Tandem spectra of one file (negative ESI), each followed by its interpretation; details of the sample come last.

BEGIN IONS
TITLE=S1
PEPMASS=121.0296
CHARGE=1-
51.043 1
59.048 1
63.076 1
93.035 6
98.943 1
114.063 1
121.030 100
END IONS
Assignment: Composition C7H5O2-; not identified further. It comes off at 2398 s.

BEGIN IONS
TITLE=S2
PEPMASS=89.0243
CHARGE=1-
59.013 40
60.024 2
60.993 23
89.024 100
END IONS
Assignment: Tentative composition C3H5O3-. It comes off at 2401 s.
Chance of each structure for C3H6O3 [M-H]-: 9% 3-hydroxypropionic acid, O=C(O)CCO; 5% oxetane-2,2-diol, OC1(O)CCO1; 86% none of these
Peak assignments: 89.024: C3H5O3- precursor; 60.993: CHO3- (loss of C2H4); 59.013: C2H3O2- (loss of CH2O)

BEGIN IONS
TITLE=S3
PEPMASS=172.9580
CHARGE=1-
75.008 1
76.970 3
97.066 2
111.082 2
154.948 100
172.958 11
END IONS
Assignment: Likely inorganic or metal-containing ion. It comes off at 2403 s.

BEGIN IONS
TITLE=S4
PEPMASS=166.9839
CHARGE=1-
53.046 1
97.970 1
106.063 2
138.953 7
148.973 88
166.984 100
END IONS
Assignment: Likely inorganic or metal-containing ion. It comes off at 2404 s.

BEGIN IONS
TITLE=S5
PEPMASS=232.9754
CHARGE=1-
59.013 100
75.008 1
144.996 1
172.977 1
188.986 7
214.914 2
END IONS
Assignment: Fragments with one fitting formula: 59.013 C2H3O2-. Formula candidates: C7H5O7S-, score 0.57. The first would be C7H6O7S as [M-H]-. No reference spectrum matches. It comes off at 2400 s.

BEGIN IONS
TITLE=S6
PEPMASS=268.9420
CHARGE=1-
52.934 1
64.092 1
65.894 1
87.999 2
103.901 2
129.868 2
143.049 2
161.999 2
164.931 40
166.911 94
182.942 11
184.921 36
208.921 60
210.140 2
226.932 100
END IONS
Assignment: Likely inorganic or metal-containing ion. It comes off at 2404 s.

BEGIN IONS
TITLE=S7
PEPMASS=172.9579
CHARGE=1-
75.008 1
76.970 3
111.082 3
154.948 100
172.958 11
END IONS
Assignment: Likely inorganic or metal-containing ion. It comes off at 2396 s.

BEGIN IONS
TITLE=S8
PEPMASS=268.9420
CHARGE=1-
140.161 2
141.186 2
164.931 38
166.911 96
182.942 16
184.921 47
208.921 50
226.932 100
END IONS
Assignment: Likely inorganic or metal-containing ion. It comes off at 2396 s.

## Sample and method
Sample origin: Mus musculus
MS platform: Thermo Exactive Plus Orbitrap
Study design: Mouse bone marrow-derived macrophages were stimulated with LPS, cystine starvation, or both to study a lytic cell death driven by innate immune signaling and metabolic disruption. Polar metabolites were profiled by untargeted HILIC LC-MS in positive and negative modes.
Run details: material: bone marrow-derived macrophages; treatment: LPS; method: HILIC, negative mode; time: 9 h; genotype: wild type
Title: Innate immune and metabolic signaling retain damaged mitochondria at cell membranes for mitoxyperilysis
